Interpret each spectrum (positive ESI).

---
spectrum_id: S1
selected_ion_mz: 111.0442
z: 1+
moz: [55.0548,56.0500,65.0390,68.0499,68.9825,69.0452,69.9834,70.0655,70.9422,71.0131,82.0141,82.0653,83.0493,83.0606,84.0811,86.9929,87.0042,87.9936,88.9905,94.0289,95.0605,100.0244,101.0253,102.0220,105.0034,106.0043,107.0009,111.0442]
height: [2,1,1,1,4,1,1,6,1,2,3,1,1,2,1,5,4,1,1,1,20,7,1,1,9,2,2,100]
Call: Small ions: 83.0493 C5H7O+, 71.0131 C3H3O2+, 55.0548 C4H7+. No confident formula. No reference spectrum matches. It comes off at 36 s.

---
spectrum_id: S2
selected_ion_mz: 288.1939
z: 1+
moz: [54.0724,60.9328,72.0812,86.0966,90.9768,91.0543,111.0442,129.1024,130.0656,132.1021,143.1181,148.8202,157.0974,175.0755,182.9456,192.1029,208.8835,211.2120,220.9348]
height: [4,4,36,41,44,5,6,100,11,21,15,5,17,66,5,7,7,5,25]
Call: Small ions: 157.0974 C7H13N2O2+, 143.1181 C7H15N2O+, 132.1021 C6H14NO2+, 129.1024 C6H13N2O+, 111.0442 C6H7O2+, 91.0543 C7H7+, 86.0966 C5H12N+, 72.0812 C4H10N+. No confident formula. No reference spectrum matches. It comes off at 123 s.

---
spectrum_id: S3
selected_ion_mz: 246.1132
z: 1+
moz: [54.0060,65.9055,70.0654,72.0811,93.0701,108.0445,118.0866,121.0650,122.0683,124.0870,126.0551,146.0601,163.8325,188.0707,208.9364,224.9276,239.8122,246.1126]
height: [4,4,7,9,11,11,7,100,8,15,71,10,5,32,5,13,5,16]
ann: [null,null,"C4H8N+","C4H10N+","C7H9+","C6H6NO+",null,"C8H9O+",null,null,"C6H8NO2+","C9H8NO+",null,"C11H10NO2+ (loss of C3H6O)",null,null,null,"C14H16NO3+ precursor"]
Call: Ion formula probably C14H16NO3+. It comes off at 53 s.

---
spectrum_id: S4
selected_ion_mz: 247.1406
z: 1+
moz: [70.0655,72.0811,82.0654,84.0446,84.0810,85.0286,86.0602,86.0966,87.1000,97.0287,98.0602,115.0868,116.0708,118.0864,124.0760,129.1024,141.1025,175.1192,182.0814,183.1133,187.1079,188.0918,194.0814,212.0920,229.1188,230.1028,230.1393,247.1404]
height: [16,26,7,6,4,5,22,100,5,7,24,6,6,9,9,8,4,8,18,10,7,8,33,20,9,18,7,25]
ann: ["C4H8N+","C4H10N+","C5H8N+","C4H6NO+","C5H10N+","C4H5O2+","C4H8NO+","C5H12N+",null,"C5H5O2+","C5H8NO+","C5H11N2O+","C5H10NO2+","C5H12NO2+","C7H10NO+","C6H13N2O+","C7H13N2O+","C6H15N4O2+ (loss of C3H4O2)",null,null,"C8H15N2O3+ (loss of CH4N2O)","C8H14NO4+ (loss of CH5N3)",null,null,null,null,null,"C9H19N4O4+ precursor"]
Call: Ion formula probably C9H19N4O4+. This ion alone may not settle the call. It comes off at 21 s.

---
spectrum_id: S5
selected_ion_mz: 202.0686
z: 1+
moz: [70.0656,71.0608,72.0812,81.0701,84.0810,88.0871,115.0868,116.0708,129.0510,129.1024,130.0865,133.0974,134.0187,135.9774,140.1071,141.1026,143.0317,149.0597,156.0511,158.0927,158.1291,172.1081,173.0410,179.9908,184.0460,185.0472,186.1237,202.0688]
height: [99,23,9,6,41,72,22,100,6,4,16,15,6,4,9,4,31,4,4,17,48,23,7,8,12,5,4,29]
ann: ["C4H8N+",null,"C4H10N+","C6H9+","C5H10N+",null,null,"C5H10NO2+ (loss of CH3NaO3)",null,null,null,null,null,null,null,null,"C4H8NaO4+ (loss of C2H5NO)",null,null,null,null,null,null,null,null,null,null,"C6H13NNaO5+ precursor"]
Call: Likely formula C6H13NO5 ([M+Na]+, ion C6H13NNaO5+). It comes off at 13 s.
Ranked candidates for C6H13NO5 [M+Na]+: Glucosamine, NC1C(O)OC(CO)C(O)C1O: 11%; 2-amino-3,4,5,6-tetrahydroxyhexanal, NC(C=O)C(O)C(O)C(O)CO: 7%; not listed: 82%

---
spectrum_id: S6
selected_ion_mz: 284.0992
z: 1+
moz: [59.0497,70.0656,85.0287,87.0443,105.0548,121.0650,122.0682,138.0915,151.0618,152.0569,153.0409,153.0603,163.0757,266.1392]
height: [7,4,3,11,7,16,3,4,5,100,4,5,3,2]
ann: ["C3H7O+",null,null,"C4H7O2+","C4H9O3+",null,null,"C8H12NO+","C6H7N4O+","C5H6N5O+","C5H5N4O2+",null,null,null]
Call: [M+H]+ of C10H13N5O5; a weak lead is Guanosine, Nc1nc2c(ncn2C2OC(CO)C(O)C2O)c(=O)[nH]1 or something close to it. Likely class: Purine nucleosides. It comes off at 23 s.
Ranked candidates for C10H13N5O5 [M+H]+: Guanosine, Nc1nc2c(ncn2C2OC(CO)C(O)C2O)c(=O)[nH]1: 15%; O=c1[nH]c(NC2OCC(O)C(O)C2O)nc2nc[nH]c12: 4%; Crotonoside, Nc1nc(O)nc2c1ncn2C1OC(CO)C(O)C1O: 3%; not listed: 78%

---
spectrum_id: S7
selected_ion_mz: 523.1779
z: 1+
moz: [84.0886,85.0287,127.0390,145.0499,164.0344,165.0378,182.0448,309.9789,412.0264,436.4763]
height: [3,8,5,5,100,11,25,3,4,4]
ann: [null,"C4H5O2+","C6H7O3+","C6H9O4+","C8H6NO3+",null,"C8H8NO4+",null,null,null]
Call: [M+NH4]+ of C20H27NO14; probably DIBOA + O-Hex-Hex, O=C1C(OC2OC(CO)C(OC3OC(CO)C(O)C(O)C3O)C(O)C2O)Oc2ccccc2N1O or a near isomer. Likely class: Benzoxazines. It comes off at 108 s.
Ranked candidates for C20H27NO14 [M+NH4]+: DIBOA + O-Hex-Hex, O=C1C(OC2OC(CO)C(OC3OC(CO)C(O)C(O)C3O)C(O)C2O)Oc2ccccc2N1O: 36%; O=C1C(OC2OC(COC3OC(CO)C(O)C(O)C3O)C(O)C(O)C2O)Oc2ccccc2N1O (in silico): 3%; not listed: 61%

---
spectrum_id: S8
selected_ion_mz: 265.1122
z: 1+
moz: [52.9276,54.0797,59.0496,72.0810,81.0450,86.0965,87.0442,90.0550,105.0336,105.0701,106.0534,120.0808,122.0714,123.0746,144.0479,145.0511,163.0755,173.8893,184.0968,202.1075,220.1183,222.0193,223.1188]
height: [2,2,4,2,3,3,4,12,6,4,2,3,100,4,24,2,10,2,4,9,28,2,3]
ann: [null,null,null,null,null,null,null,null,"C7H5O+","C8H9+",null,null,"C6H8N3+",null,"C6H10NOS+",null,null,null,null,null,null,null,null]
Call: Composition C12H17N4OS+; not identified further. Likely class: Diazines. This scan alone may not settle the call. It comes off at 35 s.

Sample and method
Organism or sample type: Mus musculus
Instrument: Q Exactive
This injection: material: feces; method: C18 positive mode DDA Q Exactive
Project: Maternal Infant Mouse Antibiotics
Keywords: antibiotics, milk
Accession: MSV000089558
